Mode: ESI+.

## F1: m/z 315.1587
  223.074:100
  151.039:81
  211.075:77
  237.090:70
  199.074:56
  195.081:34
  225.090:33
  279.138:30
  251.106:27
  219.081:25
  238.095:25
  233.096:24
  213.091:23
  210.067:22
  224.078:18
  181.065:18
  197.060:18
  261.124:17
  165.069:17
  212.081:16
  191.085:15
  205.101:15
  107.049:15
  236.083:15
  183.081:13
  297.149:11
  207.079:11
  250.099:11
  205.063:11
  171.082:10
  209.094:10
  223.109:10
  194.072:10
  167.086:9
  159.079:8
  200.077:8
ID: Ion C19H23O4+, likely [M+H]+ of C19H22O4; structure open. Retention time: 260 s.
Candidates for C19H22O4 [M+H]+, with the chance of each: Oc1ccc2cc1-c1cc(ccc1O)CCC(O)CC(O)CC2 35% | none of these 65%
Fragment ions: 107.049: C7H7O+ | 151.039: C8H7O3+ | 159.079: C11H11O+ | 165.069: C13H9+ | 167.086: C13H11+ | 171.082: C12H11O+ | 181.065: C13H9O+ | 183.081: C13H11O+ | 195.081: C14H11O+ | 197.060: C13H9O2+ | 199.074: C13H11O2+ | 205.101: C16H13+ | 210.067: C14H10O2+• | 211.075: C14H11O2+ | 213.091: C14H13O2+ | 219.081: C16H11O+ (C3H12O3 lost) | 225.090: C15H13O2+ (C4H10O2 lost) | 233.096: C17H13O+ (C2H10O3 lost) | 236.083: C16H12O2+• | 237.090: C16H13O2+ (C3H10O2 lost) | 250.099: C17H14O2+• | 251.106: C17H15O2+ (C2H8O2 lost) | 279.138: C19H19O2+ (2 H2O lost) | 297.149: C19H21O3+ (H2O lost)

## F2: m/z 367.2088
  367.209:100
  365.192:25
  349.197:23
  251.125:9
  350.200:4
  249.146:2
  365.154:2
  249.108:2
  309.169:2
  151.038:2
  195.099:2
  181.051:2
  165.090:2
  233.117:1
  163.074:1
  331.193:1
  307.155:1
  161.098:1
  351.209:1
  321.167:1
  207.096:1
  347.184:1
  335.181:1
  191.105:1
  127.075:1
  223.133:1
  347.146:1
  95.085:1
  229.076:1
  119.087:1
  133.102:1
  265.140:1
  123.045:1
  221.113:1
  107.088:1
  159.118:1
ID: Best ion formula, uncertain: C18H32NaO6+. Retention time: 261 s.
Candidates for C18H32O6 [M+Na]+, with the chance of each: delta14-9-PhytoF, CCC(O)C=CC(O)C1CC(O)C(CCCCCCCC(=O)O)O1 6% | delta10-13-PhytoF, CCC1OC(C(O)C=CC(O)CCCCCCCC(=O)O)CC1O 4% | none of these 90%
Fragment ions: 151.038: C8H7O3+ | 163.074: C10H11O2+ | 165.090: C8H14NaO2+ | 195.099: C9H16NaO3+ | 249.108: C12H18NaO4+ | 249.146: C13H22NaO3+ | 251.125: C12H20NaO4+ | 321.167: C16H26NaO5+ (C2H6O lost) | 335.181: C17H28NaO5+ (CH4O lost) | 349.197: C18H30NaO5+ (H2O lost) | 367.209: C18H32NaO6+ precursor

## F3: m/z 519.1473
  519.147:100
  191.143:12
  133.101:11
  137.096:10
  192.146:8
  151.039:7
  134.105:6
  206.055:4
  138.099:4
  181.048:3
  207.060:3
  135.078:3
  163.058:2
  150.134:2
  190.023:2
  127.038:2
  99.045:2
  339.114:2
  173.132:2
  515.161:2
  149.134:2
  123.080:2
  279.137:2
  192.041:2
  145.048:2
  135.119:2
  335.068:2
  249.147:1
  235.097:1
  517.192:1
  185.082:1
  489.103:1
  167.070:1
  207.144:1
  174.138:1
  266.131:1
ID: Best ion formula, uncertain: C23H28NaO12+. Retention time: 262 s.
Fragment ions: 99.045: C5H7O2+ | 123.080: C8H11O+ | 127.038: C6H7O3+ | 133.101: C10H13+ | 135.078: C7H12NaO+ | 137.096: C9H13O+ | 145.048: C4H10NaO4+ | 151.039: C8H7O3+ | 167.070: C9H11O3+ | 173.132: C13H17+ | 181.048: C7H10NaO4+ | 185.082: C9H13O4+ | 190.023: C8H7NaO4+• | 191.143: C13H19O+ | 206.055: C9H11NaO4+• | 235.097: C13H15O4+ | 489.103: C21H22NaO12+ (C2H6 lost) | 519.147: C23H28NaO12+ precursor

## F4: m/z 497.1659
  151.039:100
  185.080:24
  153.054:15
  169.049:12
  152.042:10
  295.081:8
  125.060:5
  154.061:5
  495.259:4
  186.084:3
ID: Tentatively COc1cc(C(=O)OCC2OC(Oc3cc(OC)c(OC)c(OC)c3)C(O)C(O)C2O)ccc1O or a related isomer (C23H28O12, [M+H]+). Retention time: 262 s.
Candidates for C23H28O12 [M+H]+, with the chance of each: COc1cc(C(=O)OCC2OC(Oc3cc(OC)c(OC)c(OC)c3)C(O)C(O)C2O)ccc1O 53% | none of these 47%
Fragment ions: 125.060: C7H9O2+ | 151.039: C8H7O3+ | 153.054: C8H9O3+ | 169.049: C8H9O4+ | 185.080: C9H13O4+ | 295.081: C14H15O7+

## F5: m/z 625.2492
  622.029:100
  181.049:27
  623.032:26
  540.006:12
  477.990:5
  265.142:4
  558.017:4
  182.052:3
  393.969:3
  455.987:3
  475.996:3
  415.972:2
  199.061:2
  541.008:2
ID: Best ion formula, uncertain: C30H41O14+. Some main peaks are unassigned, so the spectrum may be mixed. Retention time: 262 s.

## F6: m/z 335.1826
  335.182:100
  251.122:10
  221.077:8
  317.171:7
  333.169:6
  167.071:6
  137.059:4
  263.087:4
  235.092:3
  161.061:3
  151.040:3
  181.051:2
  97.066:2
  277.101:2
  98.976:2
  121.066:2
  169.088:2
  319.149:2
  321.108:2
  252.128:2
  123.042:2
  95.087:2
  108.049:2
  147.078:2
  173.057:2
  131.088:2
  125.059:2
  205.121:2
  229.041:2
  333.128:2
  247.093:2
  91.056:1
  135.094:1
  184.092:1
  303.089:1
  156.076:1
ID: Best ion formula, uncertain: C17H28NaO5+. Retention time: 264 s.
Fragment ions: 97.066: C6H9O+ | 121.066: C8H9O+ | 123.042: C5H8NaO2+ | 125.059: C7H9O2+ | 137.059: C8H9O2+ | 147.078: C8H12NaO+ | 151.040: C8H7O3+ | 161.061: C10H9O2+ | 167.071: C9H11O3+ | 173.057: C9H10NaO2+ | 181.051: C9H9O4+ | 221.077: C10H14NaO4+ | 235.092: C11H16NaO4+ | 247.093: C12H16NaO4+ (C5H12O lost) | 317.171: C17H26NaO4+ (H2O lost) | 319.149: C16H24NaO5+ (CH4 lost) | 335.182: C17H28NaO5+ precursor

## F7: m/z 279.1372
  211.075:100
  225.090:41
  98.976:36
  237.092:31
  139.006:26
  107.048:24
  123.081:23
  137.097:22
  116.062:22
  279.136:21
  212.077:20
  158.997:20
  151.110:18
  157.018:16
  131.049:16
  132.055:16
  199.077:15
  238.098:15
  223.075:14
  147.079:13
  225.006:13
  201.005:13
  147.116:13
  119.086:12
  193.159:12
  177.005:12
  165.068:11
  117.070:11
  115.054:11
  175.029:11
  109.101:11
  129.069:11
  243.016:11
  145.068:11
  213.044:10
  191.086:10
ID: Best ion formula, uncertain: C19H19O2+. A better scan would help confirm this. Retention time: 269 s.
Fragment ions: 107.048: C7H7O+ | 109.101: C8H13+ | 115.054: C9H7+ | 116.062: C9H8+• | 117.070: C9H9+ | 119.086: C9H11+ | 123.081: C8H11O+ | 131.049: C9H7O+ | 137.097: C9H13O+ | 147.079: C10H11O+ | 147.116: C11H15+ | 191.086: C15H11+ (C4H8O2 lost) | 199.077: C13H11O2+ (C6H8 lost) | 211.075: C14H11O2+ (C5H8 lost) | 223.075: C15H11O2+ (C4H8 lost) | 225.090: C15H13O2+ (C4H6 lost) | 237.092: C16H13O2+ (C3H6 lost) | 279.136: C19H19O2+ precursor

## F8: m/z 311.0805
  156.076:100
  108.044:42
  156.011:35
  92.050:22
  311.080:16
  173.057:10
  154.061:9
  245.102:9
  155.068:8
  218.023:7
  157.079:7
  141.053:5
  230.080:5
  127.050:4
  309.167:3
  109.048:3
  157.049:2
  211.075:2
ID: [M+H]+ of C12H14N4O4S, probably Sulfadimethoxine, COc1cc(NS(=O)(=O)c2ccc(N)cc2)nc(OC)n1. Likely class: Benzene and substituted derivatives. Retention time: 270 s.
Candidates for C12H14N4O4S [M+H]+, with the chance of each: Sulfadimethoxine, COc1cc(NS(=O)(=O)c2ccc(N)cc2)nc(OC)n1 79% | sulphamoprine, COc1cc(OC)nc(NS(=O)(=O)c2ccc(N)cc2)n1 9% | Sulfadoxine, COc1ncnc(NS(=O)(=O)c2ccc(N)cc2)c1OC 5% | none of these 7%
Fragment ions: 92.050: C6H6N+ from *c1ccc(N)cc1 | 108.044: C6H6NO+ | 127.050: C5H7N2O2+ | 154.061: C6H8N3O2+ from *Nc1cc(OC)nc(OC)n1 | 156.011: C6H6NO2S+ from *S(=O)(=O)c1ccc(N)cc1 | 156.076: C6H10N3O2+ from *Nc1cc(OC)nc(OC)n1 | 173.057: C9H7N3O+• | 218.023: C6H8N3O4S+ from *S(=O)(=O)Nc1cc(OC)nc(OC)n1 | 245.102: C12H13N4O2+ (H2O2S lost) | 311.080: C12H15N4O4S+ precursor

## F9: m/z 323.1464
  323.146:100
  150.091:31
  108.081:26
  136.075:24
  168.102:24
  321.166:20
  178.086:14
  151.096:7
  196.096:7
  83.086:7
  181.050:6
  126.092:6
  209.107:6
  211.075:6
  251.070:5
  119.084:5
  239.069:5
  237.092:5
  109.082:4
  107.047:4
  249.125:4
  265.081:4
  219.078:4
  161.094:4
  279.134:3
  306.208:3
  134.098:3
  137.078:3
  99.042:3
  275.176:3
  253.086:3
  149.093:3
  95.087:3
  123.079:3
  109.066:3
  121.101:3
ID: Losses from the precursor: C6H10O5 to 161.094. By mass alone: 126.092 C7H12NO+, 121.101 C9H13+, 109.066 C7H9O+, 108.081 C7H10N+, 95.087 C7H11+, 83.086 C6H11+. Formula: undetermined. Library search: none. Retention time: 272 s.

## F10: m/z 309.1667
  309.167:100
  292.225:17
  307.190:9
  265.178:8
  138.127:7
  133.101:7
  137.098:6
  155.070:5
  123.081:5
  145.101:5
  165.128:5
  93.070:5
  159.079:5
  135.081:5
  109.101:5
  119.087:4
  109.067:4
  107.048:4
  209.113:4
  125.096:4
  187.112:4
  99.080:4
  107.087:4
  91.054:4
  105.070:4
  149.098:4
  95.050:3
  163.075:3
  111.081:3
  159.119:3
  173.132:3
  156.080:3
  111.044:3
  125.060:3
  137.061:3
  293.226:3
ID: Best ion formula, uncertain: C21H23O2+. What was isolated is the M+2 isotope of that ion. Retention time: 277 s.

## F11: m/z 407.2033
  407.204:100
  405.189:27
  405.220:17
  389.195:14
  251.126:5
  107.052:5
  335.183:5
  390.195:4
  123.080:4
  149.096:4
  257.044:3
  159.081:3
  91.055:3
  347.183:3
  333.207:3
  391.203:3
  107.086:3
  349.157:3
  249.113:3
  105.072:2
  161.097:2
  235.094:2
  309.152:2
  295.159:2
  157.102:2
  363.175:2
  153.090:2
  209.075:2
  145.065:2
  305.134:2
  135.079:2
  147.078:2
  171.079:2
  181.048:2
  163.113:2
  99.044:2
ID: Best ion formula, uncertain: C20H32NaO7+. A better scan would help confirm this. Retention time: 279 s.

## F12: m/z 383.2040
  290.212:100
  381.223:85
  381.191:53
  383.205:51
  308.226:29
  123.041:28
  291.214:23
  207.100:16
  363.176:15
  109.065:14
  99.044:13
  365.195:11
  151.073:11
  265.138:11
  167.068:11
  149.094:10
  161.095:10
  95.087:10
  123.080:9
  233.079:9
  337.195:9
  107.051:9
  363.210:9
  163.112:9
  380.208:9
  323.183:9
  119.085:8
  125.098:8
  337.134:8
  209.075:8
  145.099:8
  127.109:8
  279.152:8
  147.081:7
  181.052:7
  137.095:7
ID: Best ion formula, uncertain: C18H32NaO7+. A better scan would help confirm this. Retention time: 279 s.

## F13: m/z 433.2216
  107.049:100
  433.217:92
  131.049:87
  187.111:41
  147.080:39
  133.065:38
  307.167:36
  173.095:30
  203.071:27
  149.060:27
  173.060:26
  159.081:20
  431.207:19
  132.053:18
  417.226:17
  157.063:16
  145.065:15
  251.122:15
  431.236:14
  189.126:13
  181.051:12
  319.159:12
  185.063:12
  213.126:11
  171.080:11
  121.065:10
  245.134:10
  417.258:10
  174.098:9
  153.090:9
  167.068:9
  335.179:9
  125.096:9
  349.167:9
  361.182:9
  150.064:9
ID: Formula: undetermined. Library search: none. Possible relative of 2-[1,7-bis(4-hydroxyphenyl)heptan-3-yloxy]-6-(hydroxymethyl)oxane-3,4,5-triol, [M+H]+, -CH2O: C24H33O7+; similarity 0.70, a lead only. Retention time: 281 s.

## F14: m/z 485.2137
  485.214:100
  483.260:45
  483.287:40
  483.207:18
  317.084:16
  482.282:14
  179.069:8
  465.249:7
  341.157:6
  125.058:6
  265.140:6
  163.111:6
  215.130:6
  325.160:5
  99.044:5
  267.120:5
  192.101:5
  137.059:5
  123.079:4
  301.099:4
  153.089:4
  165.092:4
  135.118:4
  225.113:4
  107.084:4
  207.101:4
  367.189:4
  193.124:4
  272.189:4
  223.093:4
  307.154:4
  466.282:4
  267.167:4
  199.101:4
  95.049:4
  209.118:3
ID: Best ion formula, uncertain: C25H34NaO8+. A better scan would help confirm this. Some main peaks are unassigned, so the spectrum may be mixed. Retention time: 283 s.

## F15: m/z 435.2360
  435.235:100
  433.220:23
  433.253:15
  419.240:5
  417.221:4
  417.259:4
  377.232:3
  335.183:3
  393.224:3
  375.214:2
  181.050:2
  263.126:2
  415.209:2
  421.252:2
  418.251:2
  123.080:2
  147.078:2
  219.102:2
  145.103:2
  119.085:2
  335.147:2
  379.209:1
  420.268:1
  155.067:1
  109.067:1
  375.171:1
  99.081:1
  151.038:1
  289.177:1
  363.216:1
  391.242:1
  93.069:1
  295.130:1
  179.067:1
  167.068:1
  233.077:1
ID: Best ion formula, uncertain: C22H36NaO7+. Retention time: 289 s.

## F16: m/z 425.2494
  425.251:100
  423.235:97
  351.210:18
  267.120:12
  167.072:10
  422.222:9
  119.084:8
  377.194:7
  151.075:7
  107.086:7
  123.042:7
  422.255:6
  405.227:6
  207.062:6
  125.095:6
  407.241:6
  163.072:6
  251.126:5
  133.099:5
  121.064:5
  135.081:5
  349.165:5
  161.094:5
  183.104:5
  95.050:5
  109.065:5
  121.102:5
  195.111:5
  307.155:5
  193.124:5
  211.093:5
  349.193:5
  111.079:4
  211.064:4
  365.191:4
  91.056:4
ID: By mass alone: 135.081 C9H11O+, 107.086 C8H11+. Formula candidates: C18H37N2O9+ (79% of fragment height). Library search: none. Retention time: 291 s.

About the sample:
Organism or sample type: Homo sapiens
Mass spectrometer: maXis
Study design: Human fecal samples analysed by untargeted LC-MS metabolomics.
Preparation in this study: C18 reversed-phase UPLC coupled to Bruker Daltonics maXis Impact QTOF mass spectrometer.
Sample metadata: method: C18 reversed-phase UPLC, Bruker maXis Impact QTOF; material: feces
Study: ONR - Human- QTOF
MassIVE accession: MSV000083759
